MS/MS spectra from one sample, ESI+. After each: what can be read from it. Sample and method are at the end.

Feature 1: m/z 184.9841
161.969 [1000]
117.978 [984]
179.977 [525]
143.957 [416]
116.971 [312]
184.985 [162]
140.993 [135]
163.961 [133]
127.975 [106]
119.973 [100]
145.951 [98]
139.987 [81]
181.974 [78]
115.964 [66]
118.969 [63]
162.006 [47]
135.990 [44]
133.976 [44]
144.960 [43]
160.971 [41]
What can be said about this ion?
Likely inorganic or metal-containing ion. Retention time: 14.7 min.

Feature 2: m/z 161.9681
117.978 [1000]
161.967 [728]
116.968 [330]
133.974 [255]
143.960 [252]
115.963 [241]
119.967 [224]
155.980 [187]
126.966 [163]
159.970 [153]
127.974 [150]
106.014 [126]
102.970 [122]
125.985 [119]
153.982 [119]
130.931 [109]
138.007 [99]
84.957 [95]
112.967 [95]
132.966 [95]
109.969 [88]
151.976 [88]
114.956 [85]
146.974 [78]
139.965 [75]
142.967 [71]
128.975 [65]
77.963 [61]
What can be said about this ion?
Likely inorganic or metal-containing ion. This scan alone may not settle the call. Retention time: 14.7 min.

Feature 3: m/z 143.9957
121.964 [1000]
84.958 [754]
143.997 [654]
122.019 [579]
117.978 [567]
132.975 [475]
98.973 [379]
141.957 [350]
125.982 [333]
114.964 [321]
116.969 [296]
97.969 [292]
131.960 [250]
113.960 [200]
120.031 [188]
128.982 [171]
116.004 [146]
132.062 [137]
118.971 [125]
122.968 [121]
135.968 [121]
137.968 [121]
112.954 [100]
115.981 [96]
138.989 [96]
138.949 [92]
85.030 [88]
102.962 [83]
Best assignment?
Likely inorganic or metal-containing ion. Retention time: 14.8 min.

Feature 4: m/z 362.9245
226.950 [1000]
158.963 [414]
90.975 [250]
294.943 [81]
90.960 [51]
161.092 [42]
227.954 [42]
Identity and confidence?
Likely inorganic or metal-containing ion. Retention time: 14.6 min.

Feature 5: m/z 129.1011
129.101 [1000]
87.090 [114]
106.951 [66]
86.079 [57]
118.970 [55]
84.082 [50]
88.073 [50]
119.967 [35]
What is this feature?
Tentative composition C6H13N2O+. This scan alone may not settle the call. Retention time: 14.6 min.

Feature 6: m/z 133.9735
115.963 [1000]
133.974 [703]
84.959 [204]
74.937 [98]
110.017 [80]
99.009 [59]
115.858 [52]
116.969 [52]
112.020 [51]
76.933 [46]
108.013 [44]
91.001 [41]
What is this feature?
Likely inorganic or metal-containing ion. Retention time: 14.7 min.

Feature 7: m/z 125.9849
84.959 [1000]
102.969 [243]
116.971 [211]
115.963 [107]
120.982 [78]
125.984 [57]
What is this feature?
Likely inorganic or metal-containing ion. Retention time: 14.7 min.

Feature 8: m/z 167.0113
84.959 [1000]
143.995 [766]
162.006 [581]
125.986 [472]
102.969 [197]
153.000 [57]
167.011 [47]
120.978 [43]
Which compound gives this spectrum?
Likely inorganic or metal-containing ion. Retention time: 14.7 min.

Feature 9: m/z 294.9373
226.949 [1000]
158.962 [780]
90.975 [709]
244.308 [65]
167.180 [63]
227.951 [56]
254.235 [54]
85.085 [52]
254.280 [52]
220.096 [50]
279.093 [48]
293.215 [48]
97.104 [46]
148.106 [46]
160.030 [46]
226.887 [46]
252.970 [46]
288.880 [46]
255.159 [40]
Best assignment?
Likely inorganic or metal-containing ion. Retention time: 14.6 min.

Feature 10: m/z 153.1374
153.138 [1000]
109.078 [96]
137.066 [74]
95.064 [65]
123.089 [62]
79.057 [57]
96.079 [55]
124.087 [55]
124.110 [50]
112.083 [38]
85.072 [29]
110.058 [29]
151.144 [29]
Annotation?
Tentative composition C9H17N2+. This scan alone may not settle the call. Retention time: 14.6 min.

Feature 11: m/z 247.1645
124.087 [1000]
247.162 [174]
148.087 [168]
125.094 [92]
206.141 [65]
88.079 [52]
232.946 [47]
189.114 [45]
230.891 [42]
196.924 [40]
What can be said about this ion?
Tentative composition C12H19N6+. This scan alone may not settle the call. Retention time: 14.6 min.
Assigned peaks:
- 124.087 = C6H10N3+ loss of C6H9N3
- 148.087 = C8H10N3+ loss of C4H9N3
- 189.114 = C10H13N4+ loss of C2H6N2
- 206.141 = C10H16N5+ loss of C2H3N

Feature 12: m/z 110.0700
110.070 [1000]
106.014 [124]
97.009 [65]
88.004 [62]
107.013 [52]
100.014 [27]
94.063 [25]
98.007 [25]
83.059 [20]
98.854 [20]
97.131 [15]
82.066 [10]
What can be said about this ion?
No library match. No confident formula. Mass differences fit HCN to 83.059. Retention time: 14.6 min.

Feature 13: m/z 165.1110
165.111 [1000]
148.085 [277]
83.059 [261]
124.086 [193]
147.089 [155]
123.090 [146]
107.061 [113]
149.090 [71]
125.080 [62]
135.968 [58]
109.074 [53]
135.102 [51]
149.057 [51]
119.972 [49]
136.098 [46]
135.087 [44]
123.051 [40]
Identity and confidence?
Tentative composition C6H14N4Na+. This spectrum alone may not be enough to confirm it. Retention time: 14.6 min.
Assigned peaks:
- 83.059 = C4H7N2+ loss of C2H7N2Na
- 109.074 = C4H10N2Na+ loss of C2H4N2
- 123.090 = C5H12N2Na+ loss of CH2N2
- 124.086 = C6H10N3+ loss of H4NNa
- 148.085 = C6H11N3Na+ loss of NH3
- 165.111 = precursor

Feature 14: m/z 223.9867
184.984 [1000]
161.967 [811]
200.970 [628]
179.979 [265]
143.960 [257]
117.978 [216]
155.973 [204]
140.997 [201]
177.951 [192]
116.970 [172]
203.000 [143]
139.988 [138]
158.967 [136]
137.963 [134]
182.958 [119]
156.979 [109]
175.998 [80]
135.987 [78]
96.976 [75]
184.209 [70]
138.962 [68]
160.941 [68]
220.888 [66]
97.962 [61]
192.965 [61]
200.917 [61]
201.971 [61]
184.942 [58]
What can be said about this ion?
Likely inorganic or metal-containing ion. Retention time: 14.7 min.

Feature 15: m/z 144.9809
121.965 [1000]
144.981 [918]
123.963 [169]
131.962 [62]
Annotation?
Likely inorganic or metal-containing ion. Retention time: 14.6 min.

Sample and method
Source: Citrus sinensis
Acquired on: maXis 4G
Preparation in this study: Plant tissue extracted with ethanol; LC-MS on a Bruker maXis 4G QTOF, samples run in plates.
Genotype: rootstock: Cleopatra Mandarin
Strain: Temple
Hlb disease rating: 3
Material: Leaf
Title: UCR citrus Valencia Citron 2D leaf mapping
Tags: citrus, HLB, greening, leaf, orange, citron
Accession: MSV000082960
